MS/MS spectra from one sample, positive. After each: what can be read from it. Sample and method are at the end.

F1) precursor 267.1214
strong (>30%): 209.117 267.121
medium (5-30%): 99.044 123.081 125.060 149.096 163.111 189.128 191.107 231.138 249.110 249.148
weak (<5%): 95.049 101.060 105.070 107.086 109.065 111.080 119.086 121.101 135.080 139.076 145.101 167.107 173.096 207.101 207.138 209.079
C12H20NaO5+; most likely C12H20O5 as [M+Na]+. No structure assigned. (p = 0.86). RT = 1.9 min.
Assigned peaks: 95.049: C6H7O+; 99.044: C5H7O2+; 101.060: C5H9O2+; 105.070: C8H9+; 107.086: C8H11+; 109.065: C7H9O+; 111.080: C7H11O+; 119.086: C9H11+; 121.101: C9H13+; 123.081: C8H11O+; 125.060: C7H9O2+; 139.076: C8H11O2+; 145.101: C11H13+; 149.096: C10H13O+; 163.111: C11H15O+; 167.107: C10H15O2+; 173.096: C12H13O+ loss of H7NaO4; 191.107: C12H15O2+ loss of H5NaO3; 207.101: C12H15O3+ loss of H5NaO2; 209.079: C9H14NaO4+ loss of C3H6O; 209.117: C12H17O3+ loss of H3NaO2; 249.110: C12H18NaO4+ loss of H2O; 267.121: C12H20NaO5+ precursor

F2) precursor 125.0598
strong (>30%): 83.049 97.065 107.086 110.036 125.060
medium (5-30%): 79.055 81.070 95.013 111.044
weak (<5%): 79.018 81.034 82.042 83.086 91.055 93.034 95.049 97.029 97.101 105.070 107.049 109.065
C7H9O2+; most likely C7H8O2 as [M+H]+. No structure assigned. (p = 0.95). RT = 1.9 min.
Assigned peaks: 79.018: C5H3O+ loss of C2H6O; 79.055: C6H7+ loss of CH2O2; 81.034: C5H5O+ loss of C2H4O; 81.070: C6H9+ loss of CO2; 83.049: C5H7O+ loss of C2H2O; 93.034: C6H5O+ loss of CH4O; 95.013: C5H3O2+ loss of C2H6; 95.049: C6H7O+ loss of CH2O; 97.029: C5H5O2+ loss of C2H4; 97.065: C6H9O+ loss of CO; 107.049: C7H7O+ loss of H2O; 110.036: C6H6O2+•; 111.044: C6H7O2+ loss of CH2; 125.060: C7H9O2+ precursor
Ranked candidates for C7H8O2 [M+H]+: Guaiacol, COc1ccccc1O 0.12; 3-methoxyphenol, COc1cccc(O)c1 0.06; 4-Methoxyphenol, COc1ccc(O)cc1 0.06; Methylhydroquinone, Cc1cc(O)ccc1O 0.05; not listed 0.71

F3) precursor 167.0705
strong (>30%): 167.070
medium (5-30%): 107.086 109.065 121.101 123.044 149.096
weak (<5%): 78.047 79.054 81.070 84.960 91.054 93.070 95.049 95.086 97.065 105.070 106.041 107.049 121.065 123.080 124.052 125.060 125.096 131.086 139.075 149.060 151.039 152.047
C9H11O3+; most likely C9H10O3 as [M+H]+. No structure assigned. (p = 0.85). RT = 1.9 min.
Assigned peaks: 78.047: C6H6+•; 79.054: C6H7+ loss of C3H4O3; 81.070: C6H9+ loss of C3H2O3; 91.054: C7H7+ loss of C2H4O3; 93.070: C7H9+ loss of C2H2O3; 95.049: C6H7O+ loss of C3H4O2; 95.086: C7H11+ loss of C2O3; 97.065: C6H9O+ loss of C3H2O2; 105.070: C8H9+ loss of CH2O3; 106.041: C7H6O+•; 107.049: C7H7O+ loss of C2H4O2; 109.065: C7H9O+ loss of C2H2O2; 121.065: C8H9O+ loss of CH2O2; 123.044: C7H7O2+ loss of C2H4O; 123.080: C8H11O+ loss of CO2; 124.052: C7H8O2+•; 125.060: C7H9O2+ loss of C2H2O; 139.075: C8H11O2+ loss of CO; 149.060: C9H9O2+ loss of H2O; 151.039: C8H7O3+ loss of CH4; 152.047: C8H8O3+•; 167.070: C9H11O3+ precursor

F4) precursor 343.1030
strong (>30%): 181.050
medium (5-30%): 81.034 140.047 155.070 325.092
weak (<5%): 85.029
[M+H-H2O]+ of C15H20O10; a weak lead is COc1cc(C(=O)OCC2OC(O)C(O)C(O)C2O)cc(OC)c1O or something close to it. (p = 0.59). RT = 1.9 min.
Assigned peaks: 81.034: C5H5O+; 85.029: C4H5O2+; 155.070: C8H11O3+; 181.050: C9H9O4+; 325.092: C15H17O8+ loss of H2O
Ranked candidates for C15H20O10 [M+H-H2O]+: COc1cc(C(=O)OCC2OC(O)C(O)C(O)C2O)cc(OC)c1O 0.59; Benzoic acid + 1O, 2MeO, O-Hex, COc1cc(C(=O)OC2OC(CO)C(O)C(O)C2O)cc(OC)c1O 0.05; not listed 0.36

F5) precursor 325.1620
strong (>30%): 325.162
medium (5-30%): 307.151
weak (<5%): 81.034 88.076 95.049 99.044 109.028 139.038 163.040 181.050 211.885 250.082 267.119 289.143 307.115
C15H26NaO6+; most likely C15H26O6 as [M+Na]+. No structure assigned. (p = 0.74). RT = 2.0 min.
Assigned peaks: 81.034: C5H5O+; 95.049: C6H7O+; 99.044: C5H7O2+; 109.028: C6H5O2+; 163.040: C9H7O3+; 307.151: C15H24NaO5+ loss of H2O; 325.162: C15H26NaO6+ precursor

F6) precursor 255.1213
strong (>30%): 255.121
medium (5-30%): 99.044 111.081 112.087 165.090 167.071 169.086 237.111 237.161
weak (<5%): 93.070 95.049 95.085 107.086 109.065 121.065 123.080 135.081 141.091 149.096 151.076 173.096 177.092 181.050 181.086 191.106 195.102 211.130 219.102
C11H20NaO5+; most likely C11H20O5 as [M+Na]+. No structure assigned. This scan alone may not settle the call. (p = 0.72). RT = 2.0 min.
Assigned peaks: 93.070: C7H9+; 95.049: C6H7O+; 95.085: C7H11+; 99.044: C5H7O2+; 107.086: C8H11+; 109.065: C7H9O+; 111.081: C7H11O+; 121.065: C8H9O+; 123.080: C8H11O+; 141.091: C8H13O2+; 149.096: C10H13O+; 151.076: C9H11O2+; 165.090: C10H13O2+ loss of CH7NaO3; 167.071: C9H11O3+ loss of C2H9NaO2; 169.086: C9H13O3+ loss of C2H7NaO2; 177.092: C11H13O2+ loss of H7NaO3; 181.086: C10H13O3+ loss of CH7NaO2; 195.102: C11H15O3+ loss of H5NaO2; 211.130: C10H20NaO3+ loss of CO2; 255.121: C11H20NaO5+ precursor

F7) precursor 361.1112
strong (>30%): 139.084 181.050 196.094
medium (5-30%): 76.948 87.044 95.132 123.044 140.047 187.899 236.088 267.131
C15H21O10+; most likely C15H20O10 as [M+H]+. No structure assigned. (p = 0.82). RT = 2.0 min.
Assigned peaks: 87.044: C4H7O2+; 123.044: C7H7O2+; 181.050: C9H9O4+
Ranked candidates for C15H20O10 [M+H]+: syringoylglucose, COc1cc(C(=O)C(=O)C(O)C(O)C(O)C(O)CO)cc(OC)c1O 0.30; COc1cc(C(=O)OCC2OC(O)C(O)C(O)C2O)cc(OC)c1O 0.10; COc1cc(C(=O)C2(O)OC(CO)C(O)C(O)C2O)cc(OC)c1O 0.04; Benzoic acid + 1O, 2MeO, O-Hex, COc1cc(C(=O)OC2OC(CO)C(O)C(O)C2O)cc(OC)c1O 0.04; COc1cc(C(=O)OC2C(O)OC(CO)C(O)C2O)cc(OC)c1O 0.04; not listed 0.48

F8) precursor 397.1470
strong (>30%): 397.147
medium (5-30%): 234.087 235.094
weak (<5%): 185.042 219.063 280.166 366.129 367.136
[M+Na]+ of C17H26O9; a weak lead is Dihydrosyringin, COc1cc(CCCO)cc(OC)c1OC1OC(CO)C(O)C(O)C1O or something close to it. Class: Organooxygen compounds. (p = 0.54). RT = 2.1 min.
Assigned peaks: 185.042: C6H10NaO5+; 219.063: C10H12NaO4+; 234.087: C11H15NaO4+•; 235.094: C11H16NaO4+; 367.136: C16H24NaO8+ loss of CH2O; 397.147: C17H26NaO9+ precursor
Ranked candidates for C17H26O9 [M+Na]+: Dihydrosyringin, COc1cc(CCCO)cc(OC)c1OC1OC(CO)C(O)C(O)C1O 0.54; not listed 0.46

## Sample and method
Species named by the depositors: Homo sapiens
MS platform: Q Exactive
Run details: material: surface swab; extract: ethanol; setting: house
Project: Homechem LCMS data
Keywords: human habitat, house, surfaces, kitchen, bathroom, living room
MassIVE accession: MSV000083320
